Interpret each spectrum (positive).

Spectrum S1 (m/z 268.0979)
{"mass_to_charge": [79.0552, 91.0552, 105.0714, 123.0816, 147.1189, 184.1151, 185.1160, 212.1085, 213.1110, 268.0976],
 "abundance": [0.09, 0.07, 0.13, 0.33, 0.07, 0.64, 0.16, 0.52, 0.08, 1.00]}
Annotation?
Best ion formula, uncertain: C16H14NO3+. A better scan would help confirm this. tR 5.7 min.

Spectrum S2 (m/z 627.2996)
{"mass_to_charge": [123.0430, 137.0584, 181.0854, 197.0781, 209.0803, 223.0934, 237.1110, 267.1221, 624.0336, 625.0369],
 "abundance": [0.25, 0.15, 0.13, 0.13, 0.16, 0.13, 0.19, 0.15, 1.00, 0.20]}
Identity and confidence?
No formula scored well. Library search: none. tR 6.3 min.

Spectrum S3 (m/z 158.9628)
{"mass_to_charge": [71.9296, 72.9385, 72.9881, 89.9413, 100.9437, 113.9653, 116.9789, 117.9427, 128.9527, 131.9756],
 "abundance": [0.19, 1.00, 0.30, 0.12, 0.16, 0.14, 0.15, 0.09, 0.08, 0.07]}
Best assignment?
Likely inorganic or metal-containing ion. (p = 0.80). tR 13.5 min.

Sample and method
Mass spectrometer: maXis
Preparation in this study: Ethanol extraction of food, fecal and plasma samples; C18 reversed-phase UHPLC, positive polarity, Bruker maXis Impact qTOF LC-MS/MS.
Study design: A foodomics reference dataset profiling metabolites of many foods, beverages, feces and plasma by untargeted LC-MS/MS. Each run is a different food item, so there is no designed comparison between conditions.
Sample: extract: ethanol; method: C18 RP-UHPLC, positive polarity, Bruker maXis Impact; material: standard mix; run type: standard
Dataset: CIAO C18-LC-MS/MS Positive Polarity
